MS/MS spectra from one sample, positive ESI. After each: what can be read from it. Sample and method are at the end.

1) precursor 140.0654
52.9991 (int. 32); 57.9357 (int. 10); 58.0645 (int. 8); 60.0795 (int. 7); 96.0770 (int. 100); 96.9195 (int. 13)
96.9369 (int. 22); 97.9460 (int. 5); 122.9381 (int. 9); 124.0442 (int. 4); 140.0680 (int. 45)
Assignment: By mass alone: 60.0795 C3H10N+. Eluted at 0.1 min.

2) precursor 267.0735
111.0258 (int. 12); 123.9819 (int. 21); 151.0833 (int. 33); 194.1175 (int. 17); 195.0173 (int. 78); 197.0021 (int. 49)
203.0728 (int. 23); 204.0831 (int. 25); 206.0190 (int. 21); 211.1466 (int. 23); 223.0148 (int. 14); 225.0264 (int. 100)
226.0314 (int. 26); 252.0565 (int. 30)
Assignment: Ion formula probably C10H16N2NaO3S+. A better scan would help confirm this. Much of the strong signal is not assigned to this ion. Eluted at 0.6 min.

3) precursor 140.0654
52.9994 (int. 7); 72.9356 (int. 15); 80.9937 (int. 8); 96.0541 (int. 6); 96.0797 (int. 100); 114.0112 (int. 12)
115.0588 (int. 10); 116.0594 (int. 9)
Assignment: Ion formula probably C5H11NNaO2+. Eluted at 0.5 min.
Ranked candidates for C5H11NO2 [M+Na]+: VALINE, CC(C)C(N)C(=O)O (0.13) | Isovaline, CCC(C)(N)C(=O)O (0.03) | something else (0.84)
Peak assignments: 96.0797: C4H11NNa+ | 80.9937: C2H2NaO2+ | 52.9994: CH2NaO+

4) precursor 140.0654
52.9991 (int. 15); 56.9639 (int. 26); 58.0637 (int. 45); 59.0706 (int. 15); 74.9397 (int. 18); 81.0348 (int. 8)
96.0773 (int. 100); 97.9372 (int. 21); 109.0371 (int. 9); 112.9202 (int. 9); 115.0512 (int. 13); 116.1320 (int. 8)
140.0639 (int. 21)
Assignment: By mass alone: 58.0637 C3H8N+. Eluted at 0.1 min.

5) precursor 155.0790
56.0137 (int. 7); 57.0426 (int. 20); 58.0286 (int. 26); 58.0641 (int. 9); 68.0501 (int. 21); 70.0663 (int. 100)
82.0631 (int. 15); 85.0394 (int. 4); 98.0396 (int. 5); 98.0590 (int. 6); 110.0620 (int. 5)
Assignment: Tentatively Cyclo-prolylglycine, O=C1NCC(=O)N2CCCC12 or a related isomer (C7H10N2O2, [M+H]+). Class: Carboxylic acids and derivatives. Eluted at 0.4 min.
Ranked candidates for C7H10N2O2 [M+H]+: Cyclo-prolylglycine, O=C1NCC(=O)N2CCCC12 (0.66) | 3-propylidenepiperazine-2,5-dione, CCC=C1NC(=O)CNC1=O (0.12) | something else (0.22)
Peak assignments: 98.0590: C5H8NO+ | 85.0394: C3H5N2O+ | 70.0663: C4H8N+ | 68.0501: C4H6N+ | 58.0641: C3H8N+ | 58.0286: C2H4NO+ | 56.0137: C2H2NO+

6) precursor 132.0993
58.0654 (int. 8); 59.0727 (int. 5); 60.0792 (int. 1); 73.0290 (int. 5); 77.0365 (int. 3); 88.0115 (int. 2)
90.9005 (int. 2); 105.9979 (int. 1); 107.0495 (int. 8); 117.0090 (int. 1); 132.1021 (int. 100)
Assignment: By mass alone: 60.0792 C3H10N+, 58.0654 C3H8N+. Eluted at 0.2 min.

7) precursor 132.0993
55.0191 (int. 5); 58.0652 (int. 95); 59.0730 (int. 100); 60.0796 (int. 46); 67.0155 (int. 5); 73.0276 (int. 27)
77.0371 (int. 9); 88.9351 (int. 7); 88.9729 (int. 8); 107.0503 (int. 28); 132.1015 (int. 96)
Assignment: By mass alone: 73.0276 C3H5O2+, 60.0796 C3H10N+, 58.0652 C3H8N+. Eluted at 0.2 min.

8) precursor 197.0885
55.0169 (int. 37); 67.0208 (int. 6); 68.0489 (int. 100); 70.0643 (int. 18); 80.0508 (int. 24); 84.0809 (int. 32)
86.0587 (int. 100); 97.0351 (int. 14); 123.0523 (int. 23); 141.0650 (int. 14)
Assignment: By mass alone: 86.0587 C4H8NO+, 84.0809 C5H10N+, 80.0508 C5H6N+, 70.0643 C4H8N+, 55.0169 C3H3O+. Often a marker: 84.0809 (lysine or pipecolate immonium), 70.0643 (proline immonium); isomers are possible. Eluted at 0.4 min.

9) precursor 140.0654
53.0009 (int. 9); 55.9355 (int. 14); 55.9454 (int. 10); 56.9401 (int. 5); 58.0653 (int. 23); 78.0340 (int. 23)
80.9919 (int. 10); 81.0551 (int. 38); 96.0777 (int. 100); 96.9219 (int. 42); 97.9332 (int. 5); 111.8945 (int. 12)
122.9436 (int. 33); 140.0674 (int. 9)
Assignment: Unknown. Eluted at 0.3 min.

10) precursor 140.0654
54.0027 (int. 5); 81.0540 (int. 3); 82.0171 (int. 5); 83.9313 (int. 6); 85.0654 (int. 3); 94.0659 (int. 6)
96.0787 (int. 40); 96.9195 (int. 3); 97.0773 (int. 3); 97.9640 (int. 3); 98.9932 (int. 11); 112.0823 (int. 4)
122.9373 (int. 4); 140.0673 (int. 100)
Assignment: No confident match or formula. Eluted at 0.3 min.

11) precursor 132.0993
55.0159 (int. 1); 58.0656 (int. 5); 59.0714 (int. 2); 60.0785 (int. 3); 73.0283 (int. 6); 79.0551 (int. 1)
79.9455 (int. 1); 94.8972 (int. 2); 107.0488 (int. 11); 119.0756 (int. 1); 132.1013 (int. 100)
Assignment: Likely formula C6H13NO2 ([M+H]+, ion C6H14NO2+). Eluted at 0.1 min.

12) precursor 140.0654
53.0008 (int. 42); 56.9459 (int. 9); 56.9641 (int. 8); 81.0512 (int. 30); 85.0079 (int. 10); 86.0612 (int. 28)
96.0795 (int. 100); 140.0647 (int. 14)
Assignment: Ion formula probably C5H11NNaO2+. Eluted at 0.4 min.
Ranked candidates for C5H11NO2 [M+Na]+: Isovaline, CCC(C)(N)C(=O)O (0.13) | something else (0.87)
Peak assignments: 96.0795: C4H11NNa+ | 86.0612: C4H8NO+

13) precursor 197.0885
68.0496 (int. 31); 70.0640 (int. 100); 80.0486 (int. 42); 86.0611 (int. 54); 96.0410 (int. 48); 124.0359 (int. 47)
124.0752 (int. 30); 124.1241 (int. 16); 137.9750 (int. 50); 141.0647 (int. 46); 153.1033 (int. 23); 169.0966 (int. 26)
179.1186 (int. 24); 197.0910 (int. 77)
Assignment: By mass alone: 70.0640 C4H8N+, 68.0496 C4H6N+. Often a marker: 70.0640 (proline immonium); isomers are possible. Eluted at 0.4 min.

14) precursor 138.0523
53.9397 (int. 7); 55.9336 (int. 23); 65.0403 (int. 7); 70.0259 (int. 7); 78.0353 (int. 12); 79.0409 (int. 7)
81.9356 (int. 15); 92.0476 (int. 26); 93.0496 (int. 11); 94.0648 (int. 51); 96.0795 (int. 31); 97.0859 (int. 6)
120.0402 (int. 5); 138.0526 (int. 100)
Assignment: Precursor loses CH2O2 to 92.0476. Eluted at 0.4 min.

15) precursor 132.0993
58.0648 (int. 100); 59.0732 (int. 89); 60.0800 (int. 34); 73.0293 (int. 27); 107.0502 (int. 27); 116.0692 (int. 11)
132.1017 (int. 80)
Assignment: By mass alone: 116.0692 C5H10NO2+, 60.0800 C3H10N+, 58.0648 C3H8N+. Eluted at 0.2 min.

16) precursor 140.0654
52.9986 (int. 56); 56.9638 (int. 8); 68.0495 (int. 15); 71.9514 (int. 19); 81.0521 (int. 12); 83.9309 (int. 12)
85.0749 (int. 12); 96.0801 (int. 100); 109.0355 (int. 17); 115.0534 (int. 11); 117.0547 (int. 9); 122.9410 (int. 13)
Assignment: Unknown. Eluted at 0.3 min.

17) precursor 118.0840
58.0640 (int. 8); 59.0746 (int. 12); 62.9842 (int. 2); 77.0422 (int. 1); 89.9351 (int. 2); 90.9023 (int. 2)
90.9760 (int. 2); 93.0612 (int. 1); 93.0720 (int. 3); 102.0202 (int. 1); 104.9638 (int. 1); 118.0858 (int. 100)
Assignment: Precursor loses C2H4O2 to 58.0640. By mass alone: 58.0640 C3H8N+. Eluted at 0.1 min.

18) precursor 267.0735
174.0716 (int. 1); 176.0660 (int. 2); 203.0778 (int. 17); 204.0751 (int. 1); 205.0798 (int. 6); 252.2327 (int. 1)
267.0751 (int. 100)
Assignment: Ion formula probably C10H16N2NaO3S+. A better scan would help confirm this. Eluted at 0.4 min.
Ranked candidates for C10H16N2O3S [M+Na]+: Cyclo(L-Pro-OMet), C[S+]([O-])CCC1NC(=O)C2CCCN2C1=O (0.22) | something else (0.78)
Peak assignments: 267.0751: precursor | 203.0778: C9H12N2NaO2+ | 176.0660: C8H11NNaO2+

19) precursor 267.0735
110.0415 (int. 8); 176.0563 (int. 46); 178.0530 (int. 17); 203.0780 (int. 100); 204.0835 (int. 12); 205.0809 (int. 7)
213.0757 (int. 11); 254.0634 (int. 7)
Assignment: Ion formula probably C10H16N2NaO3S+. A better scan would help confirm this. Eluted at 0.5 min.
Ranked candidates for C10H16N2O3S [M+Na]+: Cyclo(L-Pro-OMet), C[S+]([O-])CCC1NC(=O)C2CCCN2C1=O (0.22) | something else (0.78)
Peak assignments: 203.0780: C9H12N2NaO2+ | 178.0530: C6H12NO3S+

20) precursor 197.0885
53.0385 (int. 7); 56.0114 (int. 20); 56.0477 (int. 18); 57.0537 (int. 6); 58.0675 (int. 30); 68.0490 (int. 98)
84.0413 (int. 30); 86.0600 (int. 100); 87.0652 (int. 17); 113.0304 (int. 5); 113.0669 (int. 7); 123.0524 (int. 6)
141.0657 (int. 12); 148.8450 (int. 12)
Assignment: By mass alone: 86.0600 C4H8NO+, 56.0477 C3H6N+, 56.0114 C2H2NO+, 53.0385 C4H5+. Eluted at 0.4 min.

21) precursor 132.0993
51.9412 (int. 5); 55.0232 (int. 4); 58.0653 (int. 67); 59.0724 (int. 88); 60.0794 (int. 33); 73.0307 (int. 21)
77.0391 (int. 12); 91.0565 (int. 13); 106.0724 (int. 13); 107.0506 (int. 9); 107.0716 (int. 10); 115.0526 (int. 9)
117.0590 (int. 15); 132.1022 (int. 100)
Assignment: By mass alone: 60.0794 C3H10N+, 58.0653 C3H8N+. Eluted at 0.5 min.

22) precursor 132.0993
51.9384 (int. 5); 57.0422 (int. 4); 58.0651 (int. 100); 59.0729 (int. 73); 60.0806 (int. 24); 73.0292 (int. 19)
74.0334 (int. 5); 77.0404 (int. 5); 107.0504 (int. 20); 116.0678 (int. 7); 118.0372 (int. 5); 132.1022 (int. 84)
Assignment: By mass alone: 60.0806 C3H10N+, 58.0651 C3H8N+. Eluted at 0.3 min.

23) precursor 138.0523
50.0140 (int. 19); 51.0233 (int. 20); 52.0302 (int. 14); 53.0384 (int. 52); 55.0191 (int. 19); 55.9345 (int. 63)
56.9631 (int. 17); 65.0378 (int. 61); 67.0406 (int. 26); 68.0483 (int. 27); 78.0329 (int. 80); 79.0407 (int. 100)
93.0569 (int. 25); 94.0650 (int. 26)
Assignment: By mass alone: 55.0191 C3H3O+. Eluted at 0.1 min.

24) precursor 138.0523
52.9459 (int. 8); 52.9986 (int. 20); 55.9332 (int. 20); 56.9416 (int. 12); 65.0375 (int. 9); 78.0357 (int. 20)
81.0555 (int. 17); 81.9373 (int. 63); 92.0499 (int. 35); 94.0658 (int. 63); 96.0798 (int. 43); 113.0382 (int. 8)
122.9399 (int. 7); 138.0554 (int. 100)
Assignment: Ion formula C7H8NO2+; adduct and structure open. Eluted at 0.1 min.

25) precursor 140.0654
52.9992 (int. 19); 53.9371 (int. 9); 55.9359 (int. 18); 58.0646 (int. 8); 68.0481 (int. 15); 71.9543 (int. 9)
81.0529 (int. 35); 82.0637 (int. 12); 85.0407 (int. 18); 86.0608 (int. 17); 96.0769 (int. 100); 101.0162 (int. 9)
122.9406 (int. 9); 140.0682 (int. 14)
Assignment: Precursor loses CO2 to 96.0769. Eluted at 0.4 min.

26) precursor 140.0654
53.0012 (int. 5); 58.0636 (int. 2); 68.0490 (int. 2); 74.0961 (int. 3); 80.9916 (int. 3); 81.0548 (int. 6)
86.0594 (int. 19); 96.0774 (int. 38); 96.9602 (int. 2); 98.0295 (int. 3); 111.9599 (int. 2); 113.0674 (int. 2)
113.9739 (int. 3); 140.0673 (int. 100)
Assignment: By mass alone: 58.0636 C3H8N+. Eluted at 0.4 min.

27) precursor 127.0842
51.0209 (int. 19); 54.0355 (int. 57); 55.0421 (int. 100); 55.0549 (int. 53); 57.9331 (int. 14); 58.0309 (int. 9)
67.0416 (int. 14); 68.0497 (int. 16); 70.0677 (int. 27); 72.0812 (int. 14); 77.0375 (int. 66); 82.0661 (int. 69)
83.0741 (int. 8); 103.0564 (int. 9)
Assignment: By mass alone: 72.0812 C4H10N+. Eluted at 0.5 min.

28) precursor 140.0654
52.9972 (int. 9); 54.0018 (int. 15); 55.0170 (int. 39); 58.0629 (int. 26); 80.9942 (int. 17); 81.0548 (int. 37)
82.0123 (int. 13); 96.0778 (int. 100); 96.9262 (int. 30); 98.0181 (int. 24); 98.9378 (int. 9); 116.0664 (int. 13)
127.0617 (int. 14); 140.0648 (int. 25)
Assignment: Precursor loses C3H6 to 98.0181. Eluted at 0.2 min.

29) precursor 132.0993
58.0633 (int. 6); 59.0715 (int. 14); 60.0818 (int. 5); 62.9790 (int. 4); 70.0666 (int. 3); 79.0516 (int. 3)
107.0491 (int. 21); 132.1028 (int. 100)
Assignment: By mass alone: 58.0633 C3H8N+. Eluted at 0.3 min.

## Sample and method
Organism: Antarctic bacteria
Instrument: Agilent QTOF
Treatment: sodium nitroprusside (SNP)
Dataset: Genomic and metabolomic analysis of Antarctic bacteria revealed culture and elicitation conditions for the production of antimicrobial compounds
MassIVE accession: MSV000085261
